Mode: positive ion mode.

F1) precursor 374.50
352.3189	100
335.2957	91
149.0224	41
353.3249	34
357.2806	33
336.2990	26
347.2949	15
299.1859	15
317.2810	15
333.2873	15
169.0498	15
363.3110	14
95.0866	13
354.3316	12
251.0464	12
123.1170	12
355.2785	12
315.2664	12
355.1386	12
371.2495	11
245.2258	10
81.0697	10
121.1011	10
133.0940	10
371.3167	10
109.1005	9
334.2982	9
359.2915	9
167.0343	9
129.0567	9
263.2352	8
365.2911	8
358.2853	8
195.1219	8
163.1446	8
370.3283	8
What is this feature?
Reads as siloxane background ion. A better scan would help confirm this. (p = 0.93). Retention time: 1262 s.

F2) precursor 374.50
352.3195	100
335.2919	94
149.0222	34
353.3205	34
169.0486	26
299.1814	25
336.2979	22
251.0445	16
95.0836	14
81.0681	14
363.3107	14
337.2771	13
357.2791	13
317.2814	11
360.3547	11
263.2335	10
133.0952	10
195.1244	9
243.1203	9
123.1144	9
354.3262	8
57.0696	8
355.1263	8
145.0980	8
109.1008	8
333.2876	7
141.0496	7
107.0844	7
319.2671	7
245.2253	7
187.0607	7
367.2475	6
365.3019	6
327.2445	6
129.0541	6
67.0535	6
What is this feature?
Reads as siloxane background ion. A better scan would help confirm this. (p = 0.93). Retention time: 1259 s.

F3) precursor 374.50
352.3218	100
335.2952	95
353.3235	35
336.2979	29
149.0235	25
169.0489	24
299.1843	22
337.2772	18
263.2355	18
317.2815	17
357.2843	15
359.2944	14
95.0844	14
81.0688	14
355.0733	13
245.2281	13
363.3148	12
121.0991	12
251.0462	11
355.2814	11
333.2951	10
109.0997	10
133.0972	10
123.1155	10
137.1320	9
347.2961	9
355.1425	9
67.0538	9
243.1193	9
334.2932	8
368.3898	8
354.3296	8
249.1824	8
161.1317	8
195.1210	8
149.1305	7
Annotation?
Reads as siloxane background ion. A better scan would help confirm this. (p = 0.93). Retention time: 1259 s.

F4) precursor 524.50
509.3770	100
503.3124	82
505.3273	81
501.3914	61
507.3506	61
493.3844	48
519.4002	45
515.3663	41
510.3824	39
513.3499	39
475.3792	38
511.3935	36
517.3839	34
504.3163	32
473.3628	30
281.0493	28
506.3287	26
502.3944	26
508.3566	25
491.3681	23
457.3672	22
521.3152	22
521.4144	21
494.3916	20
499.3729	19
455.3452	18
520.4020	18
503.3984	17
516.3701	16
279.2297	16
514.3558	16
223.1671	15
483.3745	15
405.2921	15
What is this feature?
Reads as siloxane background ion. A better scan would help confirm this. (p = 0.93). Retention time: 1260 s.

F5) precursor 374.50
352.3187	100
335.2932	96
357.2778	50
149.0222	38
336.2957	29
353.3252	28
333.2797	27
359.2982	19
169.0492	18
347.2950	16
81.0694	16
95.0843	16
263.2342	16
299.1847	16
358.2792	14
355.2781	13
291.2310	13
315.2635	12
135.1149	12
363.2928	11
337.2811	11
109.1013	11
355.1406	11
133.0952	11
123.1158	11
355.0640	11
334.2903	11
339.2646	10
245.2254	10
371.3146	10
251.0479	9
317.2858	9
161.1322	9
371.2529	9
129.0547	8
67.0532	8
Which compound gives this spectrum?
Reads as siloxane background ion. A better scan would help confirm this. (p = 0.93). Retention time: 1262 s.

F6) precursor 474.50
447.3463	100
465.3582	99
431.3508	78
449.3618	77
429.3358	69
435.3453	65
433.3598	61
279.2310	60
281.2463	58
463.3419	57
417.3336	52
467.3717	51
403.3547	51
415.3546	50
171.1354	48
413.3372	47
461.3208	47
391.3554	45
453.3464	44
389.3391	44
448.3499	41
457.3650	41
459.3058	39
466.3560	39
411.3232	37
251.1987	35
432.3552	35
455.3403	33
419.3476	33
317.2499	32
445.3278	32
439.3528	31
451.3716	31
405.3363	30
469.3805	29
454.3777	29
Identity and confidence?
Reads as siloxane background ion. A better scan would help confirm this. (p = 0.93). Retention time: 1260 s.

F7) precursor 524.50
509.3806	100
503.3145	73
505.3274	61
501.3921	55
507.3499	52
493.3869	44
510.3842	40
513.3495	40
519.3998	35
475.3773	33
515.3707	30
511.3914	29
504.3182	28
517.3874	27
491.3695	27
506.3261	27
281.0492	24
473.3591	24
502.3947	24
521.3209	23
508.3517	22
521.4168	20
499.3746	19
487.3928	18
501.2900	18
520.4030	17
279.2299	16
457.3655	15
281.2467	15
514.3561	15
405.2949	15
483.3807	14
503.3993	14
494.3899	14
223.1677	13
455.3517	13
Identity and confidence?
Reads as siloxane background ion. A better scan would help confirm this. (p = 0.93). Retention time: 1260 s.

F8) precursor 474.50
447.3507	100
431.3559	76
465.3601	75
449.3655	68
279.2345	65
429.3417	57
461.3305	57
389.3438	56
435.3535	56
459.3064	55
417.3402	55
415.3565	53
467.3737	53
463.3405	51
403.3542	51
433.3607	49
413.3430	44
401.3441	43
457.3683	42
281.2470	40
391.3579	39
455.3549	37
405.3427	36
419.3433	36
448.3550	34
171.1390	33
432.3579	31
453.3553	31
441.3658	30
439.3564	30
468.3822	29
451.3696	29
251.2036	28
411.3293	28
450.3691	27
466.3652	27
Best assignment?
Reads as siloxane background ion. A better scan would help confirm this. (p = 0.93). Retention time: 1262 s.

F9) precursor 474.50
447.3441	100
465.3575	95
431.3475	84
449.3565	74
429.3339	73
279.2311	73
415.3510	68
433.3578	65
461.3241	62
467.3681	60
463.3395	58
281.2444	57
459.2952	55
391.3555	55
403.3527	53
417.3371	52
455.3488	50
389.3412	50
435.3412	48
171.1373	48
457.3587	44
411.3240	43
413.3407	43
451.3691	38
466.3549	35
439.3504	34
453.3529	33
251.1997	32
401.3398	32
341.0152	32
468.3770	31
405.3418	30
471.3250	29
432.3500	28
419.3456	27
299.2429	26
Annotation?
Reads as siloxane background ion. A better scan would help confirm this. (p = 0.93). Retention time: 1260 s.

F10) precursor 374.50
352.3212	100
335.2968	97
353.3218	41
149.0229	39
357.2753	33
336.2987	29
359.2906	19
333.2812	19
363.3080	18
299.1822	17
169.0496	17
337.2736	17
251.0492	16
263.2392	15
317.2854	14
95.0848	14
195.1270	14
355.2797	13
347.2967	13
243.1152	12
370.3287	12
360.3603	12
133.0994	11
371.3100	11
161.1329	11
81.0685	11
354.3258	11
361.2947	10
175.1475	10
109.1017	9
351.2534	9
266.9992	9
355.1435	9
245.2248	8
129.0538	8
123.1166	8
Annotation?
Reads as siloxane background ion. A better scan would help confirm this. (p = 0.93). Retention time: 1261 s.

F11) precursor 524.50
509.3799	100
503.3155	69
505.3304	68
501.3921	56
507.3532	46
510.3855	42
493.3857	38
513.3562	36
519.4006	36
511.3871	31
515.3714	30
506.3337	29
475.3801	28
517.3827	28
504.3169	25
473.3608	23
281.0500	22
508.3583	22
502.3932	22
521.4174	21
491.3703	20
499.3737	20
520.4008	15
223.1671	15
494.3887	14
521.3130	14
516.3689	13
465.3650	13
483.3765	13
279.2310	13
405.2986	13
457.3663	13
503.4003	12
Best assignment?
Reads as siloxane background ion. A better scan would help confirm this. (p = 0.93). Retention time: 1259 s.

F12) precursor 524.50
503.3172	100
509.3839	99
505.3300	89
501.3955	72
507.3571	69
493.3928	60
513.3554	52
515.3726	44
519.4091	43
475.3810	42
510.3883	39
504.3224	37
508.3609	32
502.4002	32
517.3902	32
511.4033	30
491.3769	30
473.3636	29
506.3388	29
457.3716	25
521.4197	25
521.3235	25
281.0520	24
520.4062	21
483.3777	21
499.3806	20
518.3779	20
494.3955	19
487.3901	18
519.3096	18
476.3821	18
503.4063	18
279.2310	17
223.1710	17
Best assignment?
Reads as siloxane background ion. A better scan would help confirm this. (p = 0.93). Retention time: 1261 s.

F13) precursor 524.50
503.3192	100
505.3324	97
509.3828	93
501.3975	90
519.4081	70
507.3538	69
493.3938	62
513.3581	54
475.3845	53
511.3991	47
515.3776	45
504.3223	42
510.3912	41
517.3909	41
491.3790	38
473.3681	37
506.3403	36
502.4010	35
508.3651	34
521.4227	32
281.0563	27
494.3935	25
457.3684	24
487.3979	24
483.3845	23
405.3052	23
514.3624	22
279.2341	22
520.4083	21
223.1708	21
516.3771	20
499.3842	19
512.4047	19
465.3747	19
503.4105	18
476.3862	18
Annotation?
Reads as siloxane background ion. A better scan would help confirm this. (p = 0.93). Retention time: 1262 s.

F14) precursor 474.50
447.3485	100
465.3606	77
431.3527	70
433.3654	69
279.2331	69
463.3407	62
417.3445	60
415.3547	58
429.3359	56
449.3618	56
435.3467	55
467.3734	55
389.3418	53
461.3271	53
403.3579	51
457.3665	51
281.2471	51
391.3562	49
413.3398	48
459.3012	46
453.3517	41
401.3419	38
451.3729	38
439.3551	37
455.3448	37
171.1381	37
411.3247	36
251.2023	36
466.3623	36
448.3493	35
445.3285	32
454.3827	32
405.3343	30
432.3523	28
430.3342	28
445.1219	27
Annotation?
Reads as siloxane background ion. A better scan would help confirm this. (p = 0.93). Retention time: 1261 s.

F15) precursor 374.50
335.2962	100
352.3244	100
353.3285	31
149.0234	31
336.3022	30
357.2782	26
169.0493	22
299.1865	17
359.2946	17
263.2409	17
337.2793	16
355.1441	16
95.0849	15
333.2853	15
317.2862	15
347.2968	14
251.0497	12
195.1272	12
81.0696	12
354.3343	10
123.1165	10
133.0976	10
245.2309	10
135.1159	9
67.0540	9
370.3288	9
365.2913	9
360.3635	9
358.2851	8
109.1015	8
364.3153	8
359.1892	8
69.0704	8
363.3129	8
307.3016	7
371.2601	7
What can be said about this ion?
Reads as siloxane background ion. A better scan would help confirm this. (p = 0.93). Retention time: 1260 s.

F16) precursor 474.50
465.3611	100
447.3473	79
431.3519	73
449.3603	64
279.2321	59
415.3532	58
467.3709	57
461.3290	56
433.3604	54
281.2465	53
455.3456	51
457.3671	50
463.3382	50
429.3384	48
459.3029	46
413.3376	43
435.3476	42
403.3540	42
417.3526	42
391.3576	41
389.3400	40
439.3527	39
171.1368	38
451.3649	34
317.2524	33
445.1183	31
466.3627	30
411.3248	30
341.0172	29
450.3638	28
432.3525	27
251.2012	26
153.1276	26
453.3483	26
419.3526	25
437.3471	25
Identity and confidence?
Reads as siloxane background ion. A better scan would help confirm this. (p = 0.93). Retention time: 1259 s.

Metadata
Source: Homo sapiens
Acquired on: TripleTOF 5600+
Study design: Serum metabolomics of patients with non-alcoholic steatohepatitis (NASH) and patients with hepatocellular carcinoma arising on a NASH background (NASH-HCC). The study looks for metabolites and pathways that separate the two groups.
Clinical group: NASH with hepatocellular carcinoma
Material: serum
Method: SWATH positive mode
Title: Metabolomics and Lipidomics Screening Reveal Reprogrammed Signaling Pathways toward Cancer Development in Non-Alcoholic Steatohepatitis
